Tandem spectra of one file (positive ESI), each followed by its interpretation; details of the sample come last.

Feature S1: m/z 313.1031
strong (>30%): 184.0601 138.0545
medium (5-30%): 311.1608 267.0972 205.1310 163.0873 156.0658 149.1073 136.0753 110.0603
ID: Precursor loses CH2O2 to 267.0972, C5H7NO3 to 184.0601. Candidate ion formulas, none certain: C13H17N2O7+ 0.66. The first would be C13H16N2O7 as [M+H]+. Under C13H17N2O7+: fragments: 267.0972 C12H15N2O5+, 184.0601 C8H10NO4+, 163.0873 C9H11N2O+, 156.0658 C7H10NO3+, 149.1073 C9H13N2+, 138.0545 C7H8NO2+, 136.0753 C8H10NO+, 110.0603 C6H8NO+. tR 0.6 min.

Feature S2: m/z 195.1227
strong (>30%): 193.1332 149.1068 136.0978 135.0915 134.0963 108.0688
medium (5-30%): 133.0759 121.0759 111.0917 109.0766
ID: Low-mass fragments fit 111.0917 C6H11N2+, 109.0766 C6H9N2+. tR 0.6 min.

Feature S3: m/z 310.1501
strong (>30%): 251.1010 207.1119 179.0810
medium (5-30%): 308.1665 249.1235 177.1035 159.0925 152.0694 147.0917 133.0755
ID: No annotation. tR 1.4 min.

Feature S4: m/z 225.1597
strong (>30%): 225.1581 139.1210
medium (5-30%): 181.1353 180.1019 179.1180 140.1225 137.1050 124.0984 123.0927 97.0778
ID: Best ion formula, uncertain: C12H21N2O2+. A better scan would help confirm this. Much of the strong signal is not assigned to this ion. tR 1.6 min.

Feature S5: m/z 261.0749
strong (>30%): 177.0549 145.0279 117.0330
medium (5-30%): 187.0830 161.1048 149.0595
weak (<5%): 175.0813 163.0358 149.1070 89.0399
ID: Best ion formula, uncertain: C14H13O5+. tR 1.9 min.
Assigned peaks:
  177.0549 = C10H9O3+ loss of C4H4O2
  149.0595 = C9H9O2+ loss of C5H4O3
  145.0279 = C9H5O2+ loss of C5H8O3
  117.0330 = C8H5O+ loss of C6H8O4
  89.0399 = C7H5+ loss of C7H8O5

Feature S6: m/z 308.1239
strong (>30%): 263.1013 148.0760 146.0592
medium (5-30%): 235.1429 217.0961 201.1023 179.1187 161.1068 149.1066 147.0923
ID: Precursor loses CH3NO to 263.1013. Candidate ion formulas, none certain: C14H18N3O5+ 0.50. tR 2.4 min.

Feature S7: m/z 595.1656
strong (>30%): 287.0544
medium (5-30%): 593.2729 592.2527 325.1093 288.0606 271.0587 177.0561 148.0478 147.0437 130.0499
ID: [M]+ of C27H31O15; a weak lead is Cyanidin-3-O-rutinoside, CC1OC(OCC2OC(Oc3cc4c(O)cc(O)cc4[o+]c3-c3ccc(O)c(O)c3)C(O)C(O)C2O)C(O)C(O)C1O or something close to it. Class: Flavonoids. tR 3.5 min.
Ranked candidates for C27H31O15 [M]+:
  Cyanidin-3-O-rutinoside, CC1OC(OCC2OC(Oc3cc4c(O)cc(O)cc4[o+]c3-c3ccc(O)c(O)c3)C(O)C(O)C2O)C(O)C(O)C1O (39%)
  none of these (61%)
Assigned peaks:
  287.0544 = C15H11O6+
  271.0587 = C15H11O5+
  147.0437 = C9H7O2+

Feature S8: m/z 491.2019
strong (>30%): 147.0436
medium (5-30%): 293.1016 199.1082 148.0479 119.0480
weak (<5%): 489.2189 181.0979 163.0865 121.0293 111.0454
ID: Candidate ion formulas, none certain: C24H31N2O9+ 0.09. tR 3.6 min.

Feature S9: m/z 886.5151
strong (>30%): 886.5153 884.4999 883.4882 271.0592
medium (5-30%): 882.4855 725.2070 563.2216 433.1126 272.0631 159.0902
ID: Best ion formula, uncertain: C45H76NO16+. This spectrum alone may not be enough to confirm it. tR 3.7 min.

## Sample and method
Sample origin: Solanum tuberosum
Acquired on: maXis
Preparation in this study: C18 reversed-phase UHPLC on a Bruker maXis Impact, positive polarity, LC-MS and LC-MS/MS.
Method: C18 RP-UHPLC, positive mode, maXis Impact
Data set: Food potato 2018
Keywords: Food, potato
Accession: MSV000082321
